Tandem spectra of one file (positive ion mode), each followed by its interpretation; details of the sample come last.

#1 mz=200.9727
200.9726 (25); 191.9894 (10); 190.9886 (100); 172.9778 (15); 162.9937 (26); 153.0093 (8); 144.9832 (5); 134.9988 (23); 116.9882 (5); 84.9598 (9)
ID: Likely calcium adduct ion: CaC8H3NO3+. tR 14 s.

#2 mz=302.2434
302.2427 (7) "C15H32N3O3+ precursor"; 256.1292 (6); 244.1737 (5); 243.1702 (100) "C12H23N2O3+"; 200.9829 (10); 199.9863 (15); 198.9853 (4); 110.0713 (5) "C5H8N3+"; 84.0808 (11) "C5H10N+"; 70.0654 (12) "C4H8N+"
ID: C15H32N3O3+; most likely C15H31N3O3 as [M+H]+. No structure assigned. A better scan would help confirm this. tR 18 s.
Chance of each structure for C15H31N3O3 [M+H]+: NCCCCNCCCNC(=O)CCCCCCC(=O)O (in silico) (0.13) | none of these (0.87)

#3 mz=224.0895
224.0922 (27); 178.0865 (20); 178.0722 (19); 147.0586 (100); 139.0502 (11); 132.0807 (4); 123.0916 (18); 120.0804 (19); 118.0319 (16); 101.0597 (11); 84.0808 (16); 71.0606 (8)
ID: Composition C9H15NNaO4+; not identified further. Another ion of the same compound would help confirm this. Some main peaks are unassigned, so the spectrum may be mixed. tR 35 s.

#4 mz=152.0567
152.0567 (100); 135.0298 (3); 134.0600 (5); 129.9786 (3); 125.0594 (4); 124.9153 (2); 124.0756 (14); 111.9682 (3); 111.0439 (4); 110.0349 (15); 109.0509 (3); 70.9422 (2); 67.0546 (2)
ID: Composition C5H6N5O+; not identified further. tR 48 s.

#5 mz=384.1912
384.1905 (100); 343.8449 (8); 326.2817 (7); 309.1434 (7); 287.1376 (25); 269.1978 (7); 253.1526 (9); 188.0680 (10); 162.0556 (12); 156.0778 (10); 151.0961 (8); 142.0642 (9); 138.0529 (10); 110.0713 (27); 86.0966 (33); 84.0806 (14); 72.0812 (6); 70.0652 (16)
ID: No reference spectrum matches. Formula: undetermined. Fragments with one fitting formula: 142.0642 C10H8N+, 110.0713 C5H8N3+, 86.0966 C5H12N+, 84.0806 C5H10N+, 72.0812 C4H10N+, 70.0652 C4H8N+. Often a marker: 110.0713 (histidine immonium), 86.0966 (leucine or isoleucine immonium), 84.0806 (lysine or pipecolate immonium); isomers are possible. tR 146 s.

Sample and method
Source: Mus musculus
Instrument: Q Exactive
Study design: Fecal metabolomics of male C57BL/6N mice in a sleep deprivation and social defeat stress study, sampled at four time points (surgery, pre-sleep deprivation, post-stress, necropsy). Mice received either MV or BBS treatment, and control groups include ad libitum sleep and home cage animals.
Latitude and longitude as deposited: 42.06 N, 87.67 W
Strain: C57BL/6N
Method: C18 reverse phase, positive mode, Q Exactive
Extract: methanol-water (1:1)
Time: post stress
Treatment: MV
Material: stool
Sleep: sleep deprivation
Project: ONR Primary - Stool
Accession: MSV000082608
